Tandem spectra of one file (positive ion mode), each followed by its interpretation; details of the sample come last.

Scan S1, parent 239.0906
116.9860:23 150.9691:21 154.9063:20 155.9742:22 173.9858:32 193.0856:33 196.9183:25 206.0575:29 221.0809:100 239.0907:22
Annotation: C12H15O5+; most likely C12H14O5 as [M+H]+. No structure assigned. Much of the strong signal is not assigned to this ion. Observed at 2.0 min.

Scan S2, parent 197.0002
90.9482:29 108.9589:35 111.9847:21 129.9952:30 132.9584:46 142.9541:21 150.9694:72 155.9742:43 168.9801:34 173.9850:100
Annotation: Likely inorganic or metal-containing ion. Observed at 2.1 min.

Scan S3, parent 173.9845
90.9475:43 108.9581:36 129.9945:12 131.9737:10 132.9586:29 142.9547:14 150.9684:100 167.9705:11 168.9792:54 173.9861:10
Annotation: Likely inorganic or metal-containing ion. Observed at 2.0 min.

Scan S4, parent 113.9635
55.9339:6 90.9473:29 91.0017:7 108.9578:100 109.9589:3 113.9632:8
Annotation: Likely inorganic or metal-containing ion. Observed at 2.0 min.

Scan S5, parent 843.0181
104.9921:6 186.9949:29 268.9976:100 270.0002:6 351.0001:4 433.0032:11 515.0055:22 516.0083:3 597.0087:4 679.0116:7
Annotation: Likely salt cluster ion: C20H30O20Na11+. Observed at 1.8 min.

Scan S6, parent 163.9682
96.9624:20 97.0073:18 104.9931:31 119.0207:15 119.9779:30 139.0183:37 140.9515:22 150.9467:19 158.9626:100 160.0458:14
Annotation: Losses from the precursor: CO2 to 119.9779. Observed at 2.0 min.

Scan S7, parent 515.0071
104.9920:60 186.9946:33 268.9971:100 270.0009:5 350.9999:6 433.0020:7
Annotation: Likely salt cluster ion: C12H18O12Na7+. Observed at 1.8 min.

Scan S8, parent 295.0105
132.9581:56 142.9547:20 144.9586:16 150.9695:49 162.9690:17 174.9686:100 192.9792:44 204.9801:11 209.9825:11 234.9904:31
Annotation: Likely inorganic or metal-containing ion. Observed at 2.1 min.

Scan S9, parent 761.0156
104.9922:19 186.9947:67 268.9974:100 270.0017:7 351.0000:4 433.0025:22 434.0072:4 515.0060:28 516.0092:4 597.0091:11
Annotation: Likely salt cluster ion: C18H27O18Na10+. Observed at 1.8 min.

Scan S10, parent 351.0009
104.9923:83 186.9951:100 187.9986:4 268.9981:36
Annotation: Likely salt cluster ion: C8H12O8Na5+. Observed at 1.8 min.

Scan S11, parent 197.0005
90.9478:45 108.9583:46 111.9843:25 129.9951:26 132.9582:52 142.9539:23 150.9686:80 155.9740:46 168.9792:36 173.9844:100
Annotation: Likely inorganic or metal-containing ion. Observed at 2.0 min.

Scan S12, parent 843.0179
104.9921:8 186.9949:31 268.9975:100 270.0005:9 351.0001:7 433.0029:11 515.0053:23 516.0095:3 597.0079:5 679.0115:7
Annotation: Likely salt cluster ion: C20H30O20Na11+. Observed at 1.8 min.

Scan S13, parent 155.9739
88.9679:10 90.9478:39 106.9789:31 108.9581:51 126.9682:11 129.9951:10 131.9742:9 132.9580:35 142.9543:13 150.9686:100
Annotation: Likely inorganic or metal-containing ion. Observed at 2.0 min.

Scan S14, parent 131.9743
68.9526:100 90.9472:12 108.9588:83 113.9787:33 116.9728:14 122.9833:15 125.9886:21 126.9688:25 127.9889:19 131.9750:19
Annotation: Likely inorganic or metal-containing ion. Observed at 2.0 min.

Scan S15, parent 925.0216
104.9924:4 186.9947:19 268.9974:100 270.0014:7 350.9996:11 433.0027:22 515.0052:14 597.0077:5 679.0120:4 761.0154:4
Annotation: Likely salt cluster ion: C22H33O22Na12+. A better scan would help confirm this. Observed at 1.8 min.

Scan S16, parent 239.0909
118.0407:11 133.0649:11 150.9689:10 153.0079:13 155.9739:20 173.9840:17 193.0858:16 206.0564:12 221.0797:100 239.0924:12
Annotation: The ion is C12H15O5+. Observed at 2.1 min.

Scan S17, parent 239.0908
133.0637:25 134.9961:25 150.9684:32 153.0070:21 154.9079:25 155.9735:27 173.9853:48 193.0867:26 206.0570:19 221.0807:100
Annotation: C12H15O5+; most likely C12H14O5 as [M+H]+. No structure assigned. Observed at 2.1 min.

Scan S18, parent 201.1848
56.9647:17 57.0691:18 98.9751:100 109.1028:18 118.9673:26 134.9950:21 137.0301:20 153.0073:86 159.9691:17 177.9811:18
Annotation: Unknown. Observed at 2.0 min.

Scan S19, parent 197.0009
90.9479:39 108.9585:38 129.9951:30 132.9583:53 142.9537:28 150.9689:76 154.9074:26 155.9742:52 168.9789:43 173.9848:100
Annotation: Likely inorganic or metal-containing ion. Observed at 2.1 min.

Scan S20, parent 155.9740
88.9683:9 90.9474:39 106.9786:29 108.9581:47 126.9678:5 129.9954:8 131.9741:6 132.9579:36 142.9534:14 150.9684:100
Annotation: Likely inorganic or metal-containing ion. Observed at 2.0 min.

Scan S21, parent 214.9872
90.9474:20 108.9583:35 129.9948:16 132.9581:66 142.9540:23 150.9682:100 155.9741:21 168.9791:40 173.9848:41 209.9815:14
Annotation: Likely inorganic or metal-containing ion. Observed at 2.1 min.

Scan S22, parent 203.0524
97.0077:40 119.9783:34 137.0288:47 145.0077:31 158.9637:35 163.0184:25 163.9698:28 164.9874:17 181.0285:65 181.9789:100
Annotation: Unassigned. Observed at 2.0 min.

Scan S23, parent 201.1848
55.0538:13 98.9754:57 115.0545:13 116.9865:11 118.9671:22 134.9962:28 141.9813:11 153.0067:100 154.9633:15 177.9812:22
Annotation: Fragments with one fitting formula: 55.0538 C4H7+. Observed at 2.0 min.

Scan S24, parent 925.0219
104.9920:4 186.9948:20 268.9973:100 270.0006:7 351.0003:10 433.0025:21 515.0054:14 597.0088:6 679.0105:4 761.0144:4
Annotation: Likely salt cluster ion: C22H33O22Na12+. Observed at 1.8 min.

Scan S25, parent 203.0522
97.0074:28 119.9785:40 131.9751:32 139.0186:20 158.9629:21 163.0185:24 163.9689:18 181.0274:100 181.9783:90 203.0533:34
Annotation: Not annotated. Observed at 2.0 min.

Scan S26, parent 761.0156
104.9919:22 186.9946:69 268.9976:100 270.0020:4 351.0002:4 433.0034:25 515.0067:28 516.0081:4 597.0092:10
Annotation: Likely salt cluster ion: C18H27O18Na10+. Observed at 1.8 min.

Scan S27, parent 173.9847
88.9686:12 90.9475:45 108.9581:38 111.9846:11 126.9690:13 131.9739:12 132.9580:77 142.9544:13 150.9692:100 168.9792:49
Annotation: Likely inorganic or metal-containing ion. Observed at 2.0 min.

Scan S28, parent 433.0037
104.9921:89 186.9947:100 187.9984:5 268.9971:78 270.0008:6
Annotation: Likely salt cluster ion: C10H15O10Na6+. Observed at 1.8 min.

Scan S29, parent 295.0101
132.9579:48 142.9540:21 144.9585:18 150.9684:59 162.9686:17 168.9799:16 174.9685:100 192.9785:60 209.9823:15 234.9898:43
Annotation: Likely inorganic or metal-containing ion. Observed at 2.1 min.

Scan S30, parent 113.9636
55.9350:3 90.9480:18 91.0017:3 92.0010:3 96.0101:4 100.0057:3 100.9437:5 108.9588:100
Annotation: Likely inorganic or metal-containing ion. Observed at 2.0 min.

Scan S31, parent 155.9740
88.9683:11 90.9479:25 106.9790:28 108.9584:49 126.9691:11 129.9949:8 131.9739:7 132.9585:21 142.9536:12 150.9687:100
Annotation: Likely inorganic or metal-containing ion. Observed at 2.0 min.

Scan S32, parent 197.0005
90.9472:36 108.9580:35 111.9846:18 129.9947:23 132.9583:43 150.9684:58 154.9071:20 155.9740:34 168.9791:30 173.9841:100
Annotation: Likely inorganic or metal-containing ion. Observed at 2.1 min.

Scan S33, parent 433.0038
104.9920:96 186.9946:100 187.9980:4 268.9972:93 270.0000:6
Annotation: Likely salt cluster ion: C10H15O10Na6+. Observed at 1.8 min.

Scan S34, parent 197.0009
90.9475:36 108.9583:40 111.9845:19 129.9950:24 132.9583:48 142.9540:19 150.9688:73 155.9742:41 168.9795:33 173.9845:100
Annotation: Likely inorganic or metal-containing ion. Observed at 1.9 min.

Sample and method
Organism or sample type: Stereospermum acuminatissimum
Study design: Dereplication of iridoid-type compounds in an extract of Stereospermum acuminatissimum using GNPS molecular networking.
Study: extraction of irridoids from stereospermum genus.
